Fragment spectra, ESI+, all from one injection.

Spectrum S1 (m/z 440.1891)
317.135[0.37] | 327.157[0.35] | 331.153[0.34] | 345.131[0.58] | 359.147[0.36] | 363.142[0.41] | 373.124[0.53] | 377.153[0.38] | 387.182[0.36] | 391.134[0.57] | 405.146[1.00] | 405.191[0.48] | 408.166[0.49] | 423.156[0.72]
Tentative composition C21H30NO9+. This ion alone may not settle the call. Observed at 5.9 min.

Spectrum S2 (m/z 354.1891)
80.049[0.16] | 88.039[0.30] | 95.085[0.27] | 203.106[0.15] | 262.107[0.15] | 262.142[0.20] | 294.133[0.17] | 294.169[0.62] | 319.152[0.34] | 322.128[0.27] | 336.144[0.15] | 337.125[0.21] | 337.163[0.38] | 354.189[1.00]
Losses from the precursor: NH3 to 337.163, H2O + NH3 to 319.152, C2H4O2 to 294.169. Likely formula C18H27NO6 ([M+H]+, ion C18H28NO6+). Estimated probability 0.85. Observed at 5.6 min.

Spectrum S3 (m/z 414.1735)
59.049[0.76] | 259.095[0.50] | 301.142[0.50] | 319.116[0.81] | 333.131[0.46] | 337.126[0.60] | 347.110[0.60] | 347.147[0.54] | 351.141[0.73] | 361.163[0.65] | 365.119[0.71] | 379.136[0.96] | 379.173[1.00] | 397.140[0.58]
Losses from the precursor: H2O + NH3 to 379.136. Composition C19H28NO9+; not identified further. Estimated probability 1.00. Observed at 5.5 min.

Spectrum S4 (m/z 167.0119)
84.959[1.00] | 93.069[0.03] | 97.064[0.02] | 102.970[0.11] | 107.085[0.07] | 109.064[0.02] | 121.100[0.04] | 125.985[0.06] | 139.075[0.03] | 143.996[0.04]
Likely calcium adduct ion: CaC5H7N2O2+. Estimated probability 0.76. Observed at 5.5 min.

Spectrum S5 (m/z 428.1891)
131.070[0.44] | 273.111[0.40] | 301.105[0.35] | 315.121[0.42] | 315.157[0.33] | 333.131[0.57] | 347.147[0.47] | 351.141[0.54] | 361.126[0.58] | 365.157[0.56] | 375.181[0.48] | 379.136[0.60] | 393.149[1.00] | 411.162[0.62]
Losses from the precursor: NH3 to 411.162. Likely formula C20H26O9 ([M+NH4]+, ion C20H30NO9+). Estimated probability 0.96. Observed at 5.9 min.

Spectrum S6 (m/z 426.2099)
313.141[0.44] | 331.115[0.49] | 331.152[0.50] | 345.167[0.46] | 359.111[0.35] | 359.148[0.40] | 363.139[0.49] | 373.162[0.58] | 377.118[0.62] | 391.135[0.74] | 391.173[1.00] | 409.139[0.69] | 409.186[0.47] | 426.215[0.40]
Losses from the precursor: H2O + NH3 to 391.173. Composition C21H32NO8+; not identified further. This ion alone may not settle the call. Observed at 5.6 min.

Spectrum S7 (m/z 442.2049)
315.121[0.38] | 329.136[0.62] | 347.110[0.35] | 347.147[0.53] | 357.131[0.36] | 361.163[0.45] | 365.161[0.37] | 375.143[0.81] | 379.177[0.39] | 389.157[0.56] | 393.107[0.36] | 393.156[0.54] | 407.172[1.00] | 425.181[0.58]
Likely formula C21H28O9 ([M+NH4]+, ion C21H32NO9+). Observed at 5.7 min.

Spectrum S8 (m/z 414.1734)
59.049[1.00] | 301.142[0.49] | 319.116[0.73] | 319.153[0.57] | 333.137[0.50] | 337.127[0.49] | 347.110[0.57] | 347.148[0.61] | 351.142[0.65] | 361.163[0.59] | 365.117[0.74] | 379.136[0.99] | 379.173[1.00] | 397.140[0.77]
Losses from the precursor: H2O + NH3 to 379.136. Tentative composition C19H28NO9+. Estimated probability 0.53. Observed at 5.7 min.

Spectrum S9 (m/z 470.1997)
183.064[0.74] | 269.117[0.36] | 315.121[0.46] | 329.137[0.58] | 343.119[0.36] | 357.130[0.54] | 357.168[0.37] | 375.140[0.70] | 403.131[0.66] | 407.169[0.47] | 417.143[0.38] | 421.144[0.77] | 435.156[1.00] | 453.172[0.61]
Losses from the precursor: NH3 to 453.172. Likely formula C22H28O10 ([M+NH4]+, ion C22H32NO10+). Estimated probability 0.96. Observed at 5.9 min.

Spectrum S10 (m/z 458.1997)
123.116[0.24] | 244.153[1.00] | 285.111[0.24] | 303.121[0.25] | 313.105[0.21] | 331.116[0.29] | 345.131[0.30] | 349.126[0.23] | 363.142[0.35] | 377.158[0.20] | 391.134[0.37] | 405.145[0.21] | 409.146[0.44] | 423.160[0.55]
Tentative composition C21H32NO10+. Estimated probability 0.75. Observed at 5.9 min.

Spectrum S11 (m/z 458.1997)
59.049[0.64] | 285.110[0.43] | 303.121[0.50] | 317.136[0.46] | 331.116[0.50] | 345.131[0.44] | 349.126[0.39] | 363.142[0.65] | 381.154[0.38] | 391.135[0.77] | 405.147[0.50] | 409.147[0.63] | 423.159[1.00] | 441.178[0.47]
Likely formula C21H28O10 ([M+NH4]+, ion C21H32NO10+). Estimated probability 0.94. Observed at 5.8 min.

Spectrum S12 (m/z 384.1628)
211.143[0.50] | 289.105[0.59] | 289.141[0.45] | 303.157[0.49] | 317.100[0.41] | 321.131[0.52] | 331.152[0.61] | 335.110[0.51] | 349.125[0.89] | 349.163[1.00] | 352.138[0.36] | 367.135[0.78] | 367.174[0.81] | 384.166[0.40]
Losses from the precursor: NH3 to 367.135, CH4O to 352.138, H2O + NH3 to 349.125. Composition C18H26NO8+; not identified further. Estimated probability 0.99. Observed at 5.7 min.

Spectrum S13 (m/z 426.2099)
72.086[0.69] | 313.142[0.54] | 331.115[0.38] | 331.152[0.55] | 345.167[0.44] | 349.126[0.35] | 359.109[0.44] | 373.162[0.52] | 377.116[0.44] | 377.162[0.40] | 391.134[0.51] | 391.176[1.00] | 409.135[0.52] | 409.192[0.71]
Composition C21H32NO8+; not identified further. This ion alone may not settle the call. Observed at 5.8 min.

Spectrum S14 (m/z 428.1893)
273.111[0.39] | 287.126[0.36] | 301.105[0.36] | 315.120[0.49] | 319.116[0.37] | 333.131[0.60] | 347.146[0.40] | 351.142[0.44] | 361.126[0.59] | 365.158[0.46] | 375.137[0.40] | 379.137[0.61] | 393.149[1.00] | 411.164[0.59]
Losses from the precursor: NH3 to 411.164. Likely formula C20H26O9 ([M+NH4]+, ion C20H30NO9+). Estimated probability 0.95. Observed at 5.7 min.

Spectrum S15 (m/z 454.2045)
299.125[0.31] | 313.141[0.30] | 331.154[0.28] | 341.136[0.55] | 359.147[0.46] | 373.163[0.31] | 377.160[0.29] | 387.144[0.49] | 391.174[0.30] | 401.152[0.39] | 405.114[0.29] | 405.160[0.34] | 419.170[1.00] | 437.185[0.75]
Likely formula C22H28O9 ([M+NH4]+, ion C22H32NO9+). Observed at 5.6 min.

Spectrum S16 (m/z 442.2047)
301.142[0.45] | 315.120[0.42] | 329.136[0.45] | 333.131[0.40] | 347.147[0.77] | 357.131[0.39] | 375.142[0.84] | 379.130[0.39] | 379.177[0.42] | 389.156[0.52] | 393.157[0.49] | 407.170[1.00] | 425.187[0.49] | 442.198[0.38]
Likely formula C21H28O9 ([M+NH4]+, ion C21H32NO9+). Observed at 5.9 min.

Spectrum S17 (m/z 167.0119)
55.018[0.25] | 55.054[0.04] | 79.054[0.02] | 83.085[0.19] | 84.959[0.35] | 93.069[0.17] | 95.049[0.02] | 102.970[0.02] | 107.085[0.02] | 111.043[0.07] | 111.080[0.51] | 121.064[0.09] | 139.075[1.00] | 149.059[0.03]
Reads as inorganic or metal-containing ion. A better scan would help confirm this. Estimated probability 0.78. Observed at 5.7 min.

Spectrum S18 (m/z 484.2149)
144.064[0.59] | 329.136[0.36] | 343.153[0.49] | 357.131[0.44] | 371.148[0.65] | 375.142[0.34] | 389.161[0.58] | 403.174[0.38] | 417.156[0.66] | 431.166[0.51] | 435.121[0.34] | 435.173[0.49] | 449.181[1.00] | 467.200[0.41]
Composition C23H34NO10+; not identified further. Observed at 5.7 min.

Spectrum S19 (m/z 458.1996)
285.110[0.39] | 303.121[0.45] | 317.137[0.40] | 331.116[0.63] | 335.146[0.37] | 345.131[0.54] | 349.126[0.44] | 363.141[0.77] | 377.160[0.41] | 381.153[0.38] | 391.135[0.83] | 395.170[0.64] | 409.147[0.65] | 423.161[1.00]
Likely formula C21H28O10 ([M+NH4]+, ion C21H32NO10+). Estimated probability 0.96. Observed at 5.8 min.

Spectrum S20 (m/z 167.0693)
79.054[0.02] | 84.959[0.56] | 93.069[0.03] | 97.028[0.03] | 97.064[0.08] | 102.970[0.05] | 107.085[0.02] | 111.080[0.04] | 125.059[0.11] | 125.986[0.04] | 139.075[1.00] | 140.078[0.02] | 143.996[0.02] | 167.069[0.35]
Losses from the precursor: CO to 139.075, C2H2O to 125.059. Tentative composition C9H11O3+. Estimated probability 0.59. Observed at 5.6 min.
Chance of each structure for C9H10O3 [M+H]+: 20% 3,5-Dimethoxybenzaldehyde, COc1cc(C=O)cc(OC)c1 | 80% something else

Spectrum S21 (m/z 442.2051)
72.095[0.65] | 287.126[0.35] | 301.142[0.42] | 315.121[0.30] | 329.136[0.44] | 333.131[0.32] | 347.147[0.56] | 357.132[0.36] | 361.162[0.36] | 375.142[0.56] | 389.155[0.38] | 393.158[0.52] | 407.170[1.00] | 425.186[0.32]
Likely formula C21H28O9 ([M+NH4]+, ion C21H32NO9+). A better scan would help confirm this. Estimated probability 0.92. Observed at 5.8 min.

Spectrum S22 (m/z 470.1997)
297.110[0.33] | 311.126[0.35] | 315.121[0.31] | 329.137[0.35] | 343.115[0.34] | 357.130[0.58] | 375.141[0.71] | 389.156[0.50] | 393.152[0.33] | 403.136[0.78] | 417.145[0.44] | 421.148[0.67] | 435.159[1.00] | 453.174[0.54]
Losses from the precursor: NH3 to 453.174. Likely formula C22H28O10 ([M+NH4]+, ion C22H32NO10+). Estimated probability 0.95. Observed at 5.6 min.

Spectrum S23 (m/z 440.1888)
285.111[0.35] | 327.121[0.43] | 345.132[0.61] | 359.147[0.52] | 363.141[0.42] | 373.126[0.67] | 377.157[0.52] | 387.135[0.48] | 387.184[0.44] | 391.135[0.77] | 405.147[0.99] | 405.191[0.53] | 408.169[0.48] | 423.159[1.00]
Likely formula C21H26O9 ([M+NH4]+, ion C21H30NO9+). Estimated probability 0.95. Observed at 5.6 min.

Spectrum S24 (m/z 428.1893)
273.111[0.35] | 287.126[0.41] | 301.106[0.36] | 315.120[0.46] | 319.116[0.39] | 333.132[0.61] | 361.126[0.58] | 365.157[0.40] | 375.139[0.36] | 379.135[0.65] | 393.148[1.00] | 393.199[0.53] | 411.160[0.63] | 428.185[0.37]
Composition C20H30NO9+; not identified further. Estimated probability 1.00. Observed at 5.8 min.

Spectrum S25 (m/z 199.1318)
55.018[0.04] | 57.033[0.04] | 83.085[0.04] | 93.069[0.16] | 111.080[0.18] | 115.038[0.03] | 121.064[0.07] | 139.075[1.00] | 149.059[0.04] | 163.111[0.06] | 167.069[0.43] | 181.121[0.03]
Likely formula C11H18O3 ([M+H]+, ion C11H19O3+). Estimated probability 0.78. Observed at 5.7 min.

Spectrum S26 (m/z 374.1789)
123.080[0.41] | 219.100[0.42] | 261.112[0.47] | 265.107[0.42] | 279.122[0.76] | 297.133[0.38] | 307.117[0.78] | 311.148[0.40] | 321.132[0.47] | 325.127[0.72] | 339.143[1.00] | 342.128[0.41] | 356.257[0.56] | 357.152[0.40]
Losses from the precursor: NH3 to 357.152, H2O + NH3 to 339.143. Likely formula C17H24O8 ([M+NH4]+, ion C17H28NO8+). Observed at 5.6 min.

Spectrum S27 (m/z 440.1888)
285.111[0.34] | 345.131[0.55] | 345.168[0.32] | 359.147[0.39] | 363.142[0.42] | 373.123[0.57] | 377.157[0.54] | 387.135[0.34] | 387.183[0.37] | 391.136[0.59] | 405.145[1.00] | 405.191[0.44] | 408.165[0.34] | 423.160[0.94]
Likely formula C21H26O9 ([M+NH4]+, ion C21H30NO9+). Estimated probability 0.96. Observed at 5.8 min.

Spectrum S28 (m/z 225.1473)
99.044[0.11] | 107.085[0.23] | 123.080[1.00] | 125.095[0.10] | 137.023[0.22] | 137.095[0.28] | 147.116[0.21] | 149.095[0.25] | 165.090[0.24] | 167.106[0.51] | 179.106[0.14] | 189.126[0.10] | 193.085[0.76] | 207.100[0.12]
Losses from the precursor: 2 H2O to 189.126, C2H6O to 179.106. Likely formula C13H20O3 ([M+H]+, ion C13H21O3+). Estimated probability 0.84. Observed at 5.8 min.

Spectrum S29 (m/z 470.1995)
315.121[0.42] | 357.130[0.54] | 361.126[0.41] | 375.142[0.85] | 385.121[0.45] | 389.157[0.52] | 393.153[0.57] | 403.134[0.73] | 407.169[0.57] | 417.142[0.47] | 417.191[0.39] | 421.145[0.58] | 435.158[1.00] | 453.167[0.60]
Likely formula C22H28O10 ([M+NH4]+, ion C22H32NO10+). Observed at 5.8 min.

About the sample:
Source given for the study: environmental samples
Extract: PPL solid-phase extraction
Method: laboratory 30
Material: algae extract 15% in marine DOM
Project: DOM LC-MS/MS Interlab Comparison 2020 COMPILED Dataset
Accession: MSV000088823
